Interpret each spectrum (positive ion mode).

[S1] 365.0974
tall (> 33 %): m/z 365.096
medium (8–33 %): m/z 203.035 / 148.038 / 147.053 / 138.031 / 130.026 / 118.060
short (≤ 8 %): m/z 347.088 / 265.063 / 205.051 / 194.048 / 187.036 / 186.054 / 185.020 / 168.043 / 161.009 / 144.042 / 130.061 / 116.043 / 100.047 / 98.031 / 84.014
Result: Unassigned. Elutes at 0.2 min.

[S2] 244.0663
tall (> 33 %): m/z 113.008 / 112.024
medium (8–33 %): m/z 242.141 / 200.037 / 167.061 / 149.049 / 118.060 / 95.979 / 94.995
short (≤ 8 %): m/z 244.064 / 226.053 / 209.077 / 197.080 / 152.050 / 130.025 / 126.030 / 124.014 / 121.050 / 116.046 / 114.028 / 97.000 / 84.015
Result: Fragment formulas: 130.025 C3H4N3O3+, 118.060 C3H8N3O2+, 116.046 C3H6N3O2+, 112.024 CH6NO5+. Best ion formula, uncertain: C7H10N5O5+. Much of the strong signal is not assigned to this ion. Elutes at 0.3 min.

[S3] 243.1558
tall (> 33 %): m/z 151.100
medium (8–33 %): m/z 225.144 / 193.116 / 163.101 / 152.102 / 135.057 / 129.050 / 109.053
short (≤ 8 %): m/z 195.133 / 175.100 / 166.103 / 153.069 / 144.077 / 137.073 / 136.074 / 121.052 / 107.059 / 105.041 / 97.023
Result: Neutral losses: H2O to 225.144. Fragments with one fitting formula: 144.077 C5H10N3O2+. Elutes at 0.9 min.

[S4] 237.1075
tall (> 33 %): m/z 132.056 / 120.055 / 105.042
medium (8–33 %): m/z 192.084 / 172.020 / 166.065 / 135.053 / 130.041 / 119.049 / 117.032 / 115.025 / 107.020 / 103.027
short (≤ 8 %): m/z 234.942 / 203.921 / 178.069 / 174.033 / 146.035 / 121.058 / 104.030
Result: Not annotated. Elutes at 1.0 min.

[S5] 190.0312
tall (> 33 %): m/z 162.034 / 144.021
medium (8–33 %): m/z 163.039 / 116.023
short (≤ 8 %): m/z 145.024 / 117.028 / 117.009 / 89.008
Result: Likely calcium adduct ion: CaC6H13NOCl+. Estimated probability 0.62. Elutes at 1.4 min.

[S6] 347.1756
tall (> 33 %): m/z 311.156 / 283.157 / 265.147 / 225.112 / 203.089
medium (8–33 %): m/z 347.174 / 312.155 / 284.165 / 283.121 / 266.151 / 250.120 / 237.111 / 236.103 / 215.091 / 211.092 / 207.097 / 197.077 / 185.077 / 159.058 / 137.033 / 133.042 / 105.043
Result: Best ion formula, uncertain: C22H23N2O2+. Another ion of the same compound would help confirm this. Elutes at 3.2 min.

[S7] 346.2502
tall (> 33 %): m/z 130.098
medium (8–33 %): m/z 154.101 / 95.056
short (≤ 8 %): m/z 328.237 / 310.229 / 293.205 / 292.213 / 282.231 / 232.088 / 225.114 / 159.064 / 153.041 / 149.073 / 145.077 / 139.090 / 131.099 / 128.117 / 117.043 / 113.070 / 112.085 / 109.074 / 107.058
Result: Tentative formulas, best first: C20H32N3O2+ 0.17. Fragments with one fitting formula: 130.098 C5H12N3O+, 113.070 C5H9N2O+. Elutes at 3.4 min.

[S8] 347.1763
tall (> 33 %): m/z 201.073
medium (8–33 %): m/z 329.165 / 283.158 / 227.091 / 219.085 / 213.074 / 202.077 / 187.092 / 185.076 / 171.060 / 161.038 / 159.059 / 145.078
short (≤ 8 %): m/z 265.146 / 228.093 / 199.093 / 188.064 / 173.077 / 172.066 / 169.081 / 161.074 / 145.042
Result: Best ion formula, uncertain: C22H23N2O2+. Another ion of the same compound would help confirm this. Much of the strong signal is not assigned to this ion. Elutes at 3.6 min.

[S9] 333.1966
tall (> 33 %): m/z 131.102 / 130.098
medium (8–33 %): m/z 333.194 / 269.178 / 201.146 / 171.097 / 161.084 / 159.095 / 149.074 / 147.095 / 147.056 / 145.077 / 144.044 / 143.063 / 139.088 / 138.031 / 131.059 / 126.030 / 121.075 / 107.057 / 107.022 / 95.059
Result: Unknown. Elutes at 3.6 min.

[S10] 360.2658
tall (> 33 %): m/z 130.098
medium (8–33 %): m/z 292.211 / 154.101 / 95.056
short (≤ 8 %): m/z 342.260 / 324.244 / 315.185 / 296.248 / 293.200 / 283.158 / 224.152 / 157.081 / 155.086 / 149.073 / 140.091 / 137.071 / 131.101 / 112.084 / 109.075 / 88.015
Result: Fragments with one fitting formula: 155.086 C12H11+, 137.071 C7H9N2O+. Elutes at 3.7 min.

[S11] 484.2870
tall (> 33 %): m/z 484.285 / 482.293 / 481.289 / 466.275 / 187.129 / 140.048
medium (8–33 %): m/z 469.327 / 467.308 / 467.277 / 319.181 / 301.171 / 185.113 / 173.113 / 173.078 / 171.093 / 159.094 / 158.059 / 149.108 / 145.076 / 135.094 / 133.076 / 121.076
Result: Neutral losses: H2O to 466.275. Fragments with one fitting formula: 145.076 C9H9N2+, 133.076 C8H9N2+, 121.076 C7H9N2+. Elutes at 3.9 min.

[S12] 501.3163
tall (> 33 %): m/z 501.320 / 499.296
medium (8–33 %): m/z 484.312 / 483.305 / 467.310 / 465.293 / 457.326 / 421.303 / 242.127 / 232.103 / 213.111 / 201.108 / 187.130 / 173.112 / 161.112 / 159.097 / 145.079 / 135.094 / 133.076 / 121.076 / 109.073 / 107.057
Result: Neutral losses: H2O to 483.305, 2 H2O to 465.293, CO2 to 457.326. Fragments with one fitting formula: 133.076 C8H9N2+, 121.076 C7H9N2+. Elutes at 3.9 min.

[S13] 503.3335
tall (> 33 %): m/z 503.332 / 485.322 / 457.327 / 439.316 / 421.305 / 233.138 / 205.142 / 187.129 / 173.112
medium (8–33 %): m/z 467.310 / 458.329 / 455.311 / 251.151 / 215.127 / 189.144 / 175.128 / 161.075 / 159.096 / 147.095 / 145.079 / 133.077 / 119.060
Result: Neutral losses: H2O to 485.322, 2 H2O to 467.310, CH2O2 to 457.327, CH2O2 + H2O to 439.316. Elutes at 4.2 min.

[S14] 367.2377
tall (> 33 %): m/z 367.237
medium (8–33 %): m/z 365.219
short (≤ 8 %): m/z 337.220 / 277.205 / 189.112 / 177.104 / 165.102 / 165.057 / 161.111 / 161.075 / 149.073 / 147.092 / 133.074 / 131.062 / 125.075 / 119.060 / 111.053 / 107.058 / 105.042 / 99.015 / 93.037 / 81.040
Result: Fragments with one fitting formula: 165.102 C9H13N2O+, 119.060 C7H7N2+. Elutes at 4.2 min.

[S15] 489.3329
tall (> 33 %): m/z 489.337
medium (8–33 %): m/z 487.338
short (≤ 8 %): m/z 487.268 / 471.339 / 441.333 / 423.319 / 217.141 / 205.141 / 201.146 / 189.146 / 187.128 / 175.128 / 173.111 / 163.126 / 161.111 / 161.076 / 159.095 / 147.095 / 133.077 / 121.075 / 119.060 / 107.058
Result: Fragments with one fitting formula: 119.060 C7H7N2+. Elutes at 4.2 min.

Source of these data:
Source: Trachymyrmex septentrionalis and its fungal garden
Instrument: impact HD
Extract: dichloromethane:methanol 2:1
Material: diseased trash pile
Latitude and longitude as deposited: 34.58 N, 78.45 W
Dataset: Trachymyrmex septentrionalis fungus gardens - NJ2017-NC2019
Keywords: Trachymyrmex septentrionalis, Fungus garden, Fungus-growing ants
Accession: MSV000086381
